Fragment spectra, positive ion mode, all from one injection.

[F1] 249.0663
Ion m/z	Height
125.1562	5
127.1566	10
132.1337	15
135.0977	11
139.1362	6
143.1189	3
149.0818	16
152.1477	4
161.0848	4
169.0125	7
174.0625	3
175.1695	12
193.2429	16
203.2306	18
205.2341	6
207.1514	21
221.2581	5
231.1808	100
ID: Ion formula C13H14O3P+; adduct and structure open. A better scan would help confirm this. RT = 36.2 min

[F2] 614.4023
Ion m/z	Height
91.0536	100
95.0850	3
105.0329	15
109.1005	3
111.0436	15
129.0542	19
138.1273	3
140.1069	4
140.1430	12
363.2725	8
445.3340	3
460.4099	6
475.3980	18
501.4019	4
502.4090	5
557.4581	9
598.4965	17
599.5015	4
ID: Tentative composition C36H56NO7+. Estimated probability 0.68. RT = 36.0 min.
Peaks: m/z 475.3980 C30H53NO3+• | m/z 363.2725 C19H39O6+ | m/z 129.0542 C6H9O3+ | m/z 111.0436 C6H7O2+ | m/z 105.0329 C7H5O+ | m/z 91.0536 C7H7+
Chance of each structure for C36H52O7 [M+NH4]+: CC(C)CCCCCCCCCCCCC(=O)OCC(O)C1OC(c2ccccc2)OC2COC(c3ccccc3)OC21, p=0.07 | CCCCCCCCCCCCCCCC(=O)OCC(O)C1OC(c2ccccc2)OC2COC(c3ccccc3)OC21, p=0.05 | something else, p=0.88

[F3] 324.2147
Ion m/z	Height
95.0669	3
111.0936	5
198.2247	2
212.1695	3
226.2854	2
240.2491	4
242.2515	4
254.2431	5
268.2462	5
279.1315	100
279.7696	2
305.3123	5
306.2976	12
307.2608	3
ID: Tentative composition C18H30NO4+. A better scan would help confirm this. RT = 37.2 min

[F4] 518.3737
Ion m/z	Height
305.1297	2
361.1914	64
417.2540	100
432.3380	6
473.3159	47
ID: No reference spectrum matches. Candidate ion formulas, none certain: C31H53NO3P+, score 0.26. Mass differences fit C2H7N to 473.3159. RT = 36.1 min

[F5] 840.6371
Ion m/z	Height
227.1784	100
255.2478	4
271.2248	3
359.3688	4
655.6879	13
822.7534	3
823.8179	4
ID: [M+NH4]+ of C44H86O13; a weak lead is CCCCCCCCCCCC(=O)OCCOCCOCCOCCOCCOCCOCCOCCOCCOCCOC(=O)CCCCCCCCCCC or something close to it. A better scan would help confirm this. Estimated probability 0.51. RT = 36.8 min.
Peaks: m/z 227.1784 C17H23+
Chance of each structure for C44H86O13 [M+NH4]+: CCCCCCCCCCCC(=O)OCCOCCOCCOCCOCCOCCOCCOCCOCCOCCOC(=O)CCCCCCCCCCC, p=0.32 | CCCCCCCCCCCCCCCC(=O)OCCOCCOCCOCCOCCOCCOCCOCCOCCOCCOC(=O)CCCCCCC, p=0.06 | CCCCCCCCCCCCCC(=O)OCCOCCOCCOCCOCCOCCOCCOCCOCCOCCOC(=O)CCCCCCCCC (in silico), p=0.03 | something else, p=0.59

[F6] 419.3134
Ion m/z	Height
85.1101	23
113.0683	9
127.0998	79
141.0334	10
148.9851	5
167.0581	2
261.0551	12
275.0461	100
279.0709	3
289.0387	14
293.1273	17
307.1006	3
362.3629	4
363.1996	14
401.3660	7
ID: Tentative composition C26H43O4+. A better scan would help confirm this. Some main peaks are unassigned, so the spectrum may be mixed. RT = 36.6 min

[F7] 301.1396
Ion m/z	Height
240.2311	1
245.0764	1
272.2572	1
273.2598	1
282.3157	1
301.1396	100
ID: Tentative composition C16H22NaO4+. RT = 36.7 min

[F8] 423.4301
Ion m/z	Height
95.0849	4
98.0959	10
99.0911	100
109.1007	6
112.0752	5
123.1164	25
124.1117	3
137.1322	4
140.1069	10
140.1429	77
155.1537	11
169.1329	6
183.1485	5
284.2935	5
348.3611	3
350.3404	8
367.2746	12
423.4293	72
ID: [M+H]+ of C27H54N2O; a weak lead is N-(2,2,6,6-tetramethylpiperidin-4-yl)octadecanamide, CCCCCCCCCCCCCCCCCC(=O)NC1CC(C)(C)NC(C)(C)C1 or something close to it. Estimated probability 0.65. RT = 36.4 min.
Peaks: m/z 423.4293 C27H55N2O+ (precursor) | m/z 350.3404 C23H44NO+ | m/z 284.2935 C18H38NO+ | m/z 183.1485 C10H19N2O+ | m/z 169.1329 C9H17N2O+ | m/z 155.1537 C9H19N2+ | m/z 140.1429 C9H18N+ | m/z 140.1069 C8H14NO+ | m/z 123.1164 C9H15+ | m/z 112.0752 C6H10NO+ | m/z 109.1007 C8H13+ | m/z 99.0911 C5H11N2+ | m/z 98.0959 C6H12N+ | m/z 95.0849 C7H11+
Chance of each structure for C27H54N2O [M+H]+: N-(2,2,6,6-tetramethylpiperidin-4-yl)octadecanamide, CCCCCCCCCCCCCCCCCC(=O)NC1CC(C)(C)NC(C)(C)C1, p=0.65 | something else, p=0.35

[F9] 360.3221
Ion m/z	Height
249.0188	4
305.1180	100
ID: Tentative composition C22H43NNaO+. This ion alone may not settle the call. Some main peaks are unassigned, so the spectrum may be mixed. RT = 35.8 min

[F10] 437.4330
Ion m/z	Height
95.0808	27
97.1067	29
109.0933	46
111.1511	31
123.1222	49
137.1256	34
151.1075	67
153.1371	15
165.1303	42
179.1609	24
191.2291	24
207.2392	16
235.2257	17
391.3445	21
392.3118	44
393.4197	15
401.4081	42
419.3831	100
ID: Ion formula C29H57O2+; adduct and structure open. A better scan would help confirm this. Some main peaks are unassigned, so the spectrum may be mixed. RT = 36.6 min

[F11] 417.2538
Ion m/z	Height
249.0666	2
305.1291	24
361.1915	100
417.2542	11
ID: Ion C25H38O3P+, likely [M+H]+ of C25H37O3P; structure open. Class: Benzene and substituted derivatives. Estimated probability 0.88. RT = 36.1 min.
Peaks: m/z 417.2542 C25H38O3P+ (precursor) | m/z 361.1915 C21H30O3P+ | m/z 305.1291 C17H22O3P+
Chance of each structure for C25H37O3P [M+H]+: CC(C)(C)c1ccc(OP(C)(=O)Oc2ccc(C(C)(C)C)cc2C(C)(C)C)cc1 (in silico), p=0.08 | Cc1ccc(OP(O)Oc2ccc(C(C)(C)C)cc2C(C)(C)C)c(C(C)(C)C)c1, p=0.05 | Cc1cc(C(C)(C)C)ccc1OP(O)Oc1ccc(C(C)(C)C)cc1C(C)(C)C, p=0.04 | something else, p=0.83

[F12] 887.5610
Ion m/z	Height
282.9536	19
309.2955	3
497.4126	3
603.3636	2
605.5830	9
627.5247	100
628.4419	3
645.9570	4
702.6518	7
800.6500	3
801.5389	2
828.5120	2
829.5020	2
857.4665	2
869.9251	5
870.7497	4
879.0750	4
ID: Likely the lipid PI 38:4 (C47H83O13P, [M+H]+). Estimated probability 0.75. RT = 37.4 min.
Peaks: m/z 605.5830 C40H77O3+

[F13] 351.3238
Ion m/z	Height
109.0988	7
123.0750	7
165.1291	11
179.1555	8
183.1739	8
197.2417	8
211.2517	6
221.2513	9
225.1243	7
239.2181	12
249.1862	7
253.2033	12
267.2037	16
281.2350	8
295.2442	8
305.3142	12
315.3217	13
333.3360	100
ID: Ion formula C23H43O2+; adduct and structure open. A better scan would help confirm this. Some main peaks are unassigned, so the spectrum may be mixed. RT = 35.6 min

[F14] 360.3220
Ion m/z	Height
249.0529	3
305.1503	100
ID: Ion formula C22H43NNaO+; adduct and structure open. This ion alone may not settle the call. Some main peaks are unassigned, so the spectrum may be mixed. RT = 36.9 min

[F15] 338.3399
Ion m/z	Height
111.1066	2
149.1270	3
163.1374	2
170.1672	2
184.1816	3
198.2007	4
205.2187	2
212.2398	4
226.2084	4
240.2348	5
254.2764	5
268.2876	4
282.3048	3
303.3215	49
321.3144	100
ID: Ion formula C22H44NO+; adduct and structure open. Class: Fatty Acyls. A better scan would help confirm this. Estimated probability 0.98. RT = 37.7 min.
Peaks: m/z 321.3144 C22H41O+

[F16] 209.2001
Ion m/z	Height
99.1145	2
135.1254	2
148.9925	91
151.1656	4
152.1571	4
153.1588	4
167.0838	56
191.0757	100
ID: Ion formula C13H25N2+; adduct and structure open. A better scan would help confirm this. Some main peaks are unassigned, so the spectrum may be mixed. RT = 35.7 min

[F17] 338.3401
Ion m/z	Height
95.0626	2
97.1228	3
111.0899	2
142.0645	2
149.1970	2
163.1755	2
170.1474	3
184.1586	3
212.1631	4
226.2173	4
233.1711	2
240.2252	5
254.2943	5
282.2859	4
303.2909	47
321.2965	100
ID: Ion formula C22H44NO+; adduct and structure open. A better scan would help confirm this. Some main peaks are unassigned, so the spectrum may be mixed. RT = 36.6 min

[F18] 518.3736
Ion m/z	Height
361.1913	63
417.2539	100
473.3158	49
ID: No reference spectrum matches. Candidate ion formulas, none certain: C31H53NO3P+, score 0.24. Mass differences fit C2H7N to 473.3158. RT = 37.2 min

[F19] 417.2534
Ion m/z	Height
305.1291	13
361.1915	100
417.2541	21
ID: Ion C25H38O3P+, likely [M+H]+ of C25H37O3P; structure open. Class: Benzene and substituted derivatives. A better scan would help confirm this. Estimated probability 0.84. RT = 37.2 min.
Peaks: m/z 417.2541 C25H38O3P+ (precursor) | m/z 361.1915 C21H30O3P+ | m/z 305.1291 C17H22O3P+
Chance of each structure for C25H37O3P [M+H]+: CC(C)(C)c1ccc(OP(C)(=O)Oc2ccc(C(C)(C)C)cc2C(C)(C)C)cc1 (in silico), p=0.06 | Cc1ccc(OP(O)Oc2ccc(C(C)(C)C)cc2C(C)(C)C)c(C(C)(C)C)c1, p=0.04 | Cc1cc(C(C)(C)C)ccc1OP(O)Oc1ccc(C(C)(C)C)cc1C(C)(C)C, p=0.03 | something else, p=0.87

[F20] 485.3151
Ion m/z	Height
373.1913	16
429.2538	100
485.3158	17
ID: Tentative composition C30H46O3P+. Class: Benzene and substituted derivatives. Estimated probability 0.60. RT = 37.7 min.
Peaks: m/z 485.3158 C30H46O3P+ (precursor) | m/z 429.2538 C26H38O3P+ | m/z 373.1913 C22H30O3P+

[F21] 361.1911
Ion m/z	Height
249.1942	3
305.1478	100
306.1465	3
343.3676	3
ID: Tentative composition C21H30O3P+. A better scan would help confirm this. RT = 36.8 min

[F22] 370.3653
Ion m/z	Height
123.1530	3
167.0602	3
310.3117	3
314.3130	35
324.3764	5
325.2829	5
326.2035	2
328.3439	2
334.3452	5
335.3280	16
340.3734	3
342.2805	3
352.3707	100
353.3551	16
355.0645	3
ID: Tentative composition C23H48NO2+. A better scan would help confirm this. Some main peaks are unassigned, so the spectrum may be mixed. RT = 36.7 min

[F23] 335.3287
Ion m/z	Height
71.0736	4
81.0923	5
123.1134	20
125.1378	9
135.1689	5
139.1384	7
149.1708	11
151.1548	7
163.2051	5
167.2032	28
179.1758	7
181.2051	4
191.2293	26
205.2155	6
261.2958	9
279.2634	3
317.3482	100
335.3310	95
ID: Ion formula C23H43O+; adduct and structure open. A better scan would help confirm this. Some main peaks are unassigned, so the spectrum may be mixed. RT = 35.7 min

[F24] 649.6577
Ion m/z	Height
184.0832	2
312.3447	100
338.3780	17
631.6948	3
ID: Ion formula C42H85N2O2+; adduct and structure open. A better scan would help confirm this. Some main peaks are unassigned, so the spectrum may be mixed. RT = 37.5 min

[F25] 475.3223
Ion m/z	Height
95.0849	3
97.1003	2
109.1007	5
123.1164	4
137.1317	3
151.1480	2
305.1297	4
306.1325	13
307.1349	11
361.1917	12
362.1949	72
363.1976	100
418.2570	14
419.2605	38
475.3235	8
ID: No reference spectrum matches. No formula scored well. Mass differences fit C4H8 to 419.2605. By mass alone: 109.1007 C8H13+. RT = 36.5 min

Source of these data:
Species: Homo sapiens
MS platform: LTQ Orbitrap Velos
Study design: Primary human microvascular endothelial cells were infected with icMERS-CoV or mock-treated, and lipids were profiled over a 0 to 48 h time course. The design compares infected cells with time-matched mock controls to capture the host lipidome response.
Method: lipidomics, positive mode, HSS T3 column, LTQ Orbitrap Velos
Extract: MPLEx chloroform phase (lipids)
Time: 0 h
Treatment: icMERS-CoV infection
Material: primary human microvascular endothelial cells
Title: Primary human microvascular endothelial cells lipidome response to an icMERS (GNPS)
Tags: omics, lipidomics, MERS-CoV
